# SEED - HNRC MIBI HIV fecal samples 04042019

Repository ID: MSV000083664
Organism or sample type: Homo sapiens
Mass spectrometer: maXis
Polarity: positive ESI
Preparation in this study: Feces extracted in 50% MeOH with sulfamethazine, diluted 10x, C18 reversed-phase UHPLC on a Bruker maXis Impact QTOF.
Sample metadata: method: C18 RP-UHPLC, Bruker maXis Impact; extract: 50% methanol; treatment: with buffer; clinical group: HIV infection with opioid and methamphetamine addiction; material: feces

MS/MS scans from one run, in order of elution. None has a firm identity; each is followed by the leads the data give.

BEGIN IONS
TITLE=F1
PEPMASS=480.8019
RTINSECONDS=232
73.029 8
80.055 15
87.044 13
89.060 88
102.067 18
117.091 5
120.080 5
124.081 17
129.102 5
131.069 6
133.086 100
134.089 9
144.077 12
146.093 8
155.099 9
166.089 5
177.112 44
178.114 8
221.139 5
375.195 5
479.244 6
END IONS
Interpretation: Small ions: 146.093 C5H12N3O2+, 133.086 C6H13O3+, 89.060 C4H9O2+, 87.044 C4H7O2+, 73.029 C3H5O2+.

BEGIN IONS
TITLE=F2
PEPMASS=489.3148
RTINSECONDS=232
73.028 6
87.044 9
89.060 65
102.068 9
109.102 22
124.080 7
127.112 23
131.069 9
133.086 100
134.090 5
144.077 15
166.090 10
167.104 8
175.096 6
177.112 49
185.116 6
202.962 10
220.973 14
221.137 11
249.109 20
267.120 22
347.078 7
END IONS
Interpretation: Small ions: 144.077 C5H10N3O2+, 133.086 C6H13O3+, 127.112 C8H15O+, 109.102 C8H13+, 89.060 C4H9O2+, 87.044 C4H7O2+, 73.028 C3H5O2+.

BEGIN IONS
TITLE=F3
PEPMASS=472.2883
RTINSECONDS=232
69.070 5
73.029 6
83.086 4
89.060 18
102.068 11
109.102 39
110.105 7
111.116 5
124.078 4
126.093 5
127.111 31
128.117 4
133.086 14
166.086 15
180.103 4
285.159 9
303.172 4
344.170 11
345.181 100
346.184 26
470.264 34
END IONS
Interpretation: Small ions: 133.086 C6H13O3+, 109.102 C8H13+, 89.060 C4H9O2+, 73.029 C3H5O2+.

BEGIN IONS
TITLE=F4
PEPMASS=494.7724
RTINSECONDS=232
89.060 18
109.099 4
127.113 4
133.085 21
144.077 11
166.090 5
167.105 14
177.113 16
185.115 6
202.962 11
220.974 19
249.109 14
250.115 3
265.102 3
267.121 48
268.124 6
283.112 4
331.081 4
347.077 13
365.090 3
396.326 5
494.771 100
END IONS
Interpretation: Small ions: 144.077 C5H10N3O2+, 89.060 C4H9O2+.

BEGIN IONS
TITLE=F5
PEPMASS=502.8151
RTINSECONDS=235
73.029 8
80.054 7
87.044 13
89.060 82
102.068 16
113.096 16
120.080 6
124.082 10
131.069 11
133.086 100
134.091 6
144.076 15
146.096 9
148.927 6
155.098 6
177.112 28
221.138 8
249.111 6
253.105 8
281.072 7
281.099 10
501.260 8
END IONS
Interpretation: Small ions: 133.086 C6H13O3+, 113.096 C7H13O+, 89.060 C4H9O2+, 87.044 C4H7O2+, 73.029 C3H5O2+.

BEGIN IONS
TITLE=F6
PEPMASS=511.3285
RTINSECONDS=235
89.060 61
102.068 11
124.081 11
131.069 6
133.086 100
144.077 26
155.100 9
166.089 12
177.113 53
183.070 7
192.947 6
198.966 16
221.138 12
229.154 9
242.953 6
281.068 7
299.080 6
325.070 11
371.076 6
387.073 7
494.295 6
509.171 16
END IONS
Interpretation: Small ions: 144.077 C5H10N3O2+, 133.086 C6H13O3+, 89.060 C4H9O2+.

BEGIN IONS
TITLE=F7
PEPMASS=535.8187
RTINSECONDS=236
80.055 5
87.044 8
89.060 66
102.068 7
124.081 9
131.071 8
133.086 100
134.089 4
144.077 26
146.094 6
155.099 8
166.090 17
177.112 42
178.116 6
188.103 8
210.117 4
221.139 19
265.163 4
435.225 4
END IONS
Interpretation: Small ions: 144.077 C5H10N3O2+, 133.086 C6H13O3+, 131.071 C6H11O3+, 89.060 C4H9O2+, 87.044 C4H7O2+.

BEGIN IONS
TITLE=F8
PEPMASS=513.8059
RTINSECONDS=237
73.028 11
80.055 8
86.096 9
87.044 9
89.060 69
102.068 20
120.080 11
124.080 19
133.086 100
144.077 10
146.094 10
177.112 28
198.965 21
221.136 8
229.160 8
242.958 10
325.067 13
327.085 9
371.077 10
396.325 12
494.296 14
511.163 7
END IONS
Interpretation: Small ions: 144.077 C5H10N3O2+, 133.086 C6H13O3+, 89.060 C4H9O2+, 87.044 C4H7O2+, 86.096 C5H12N+.
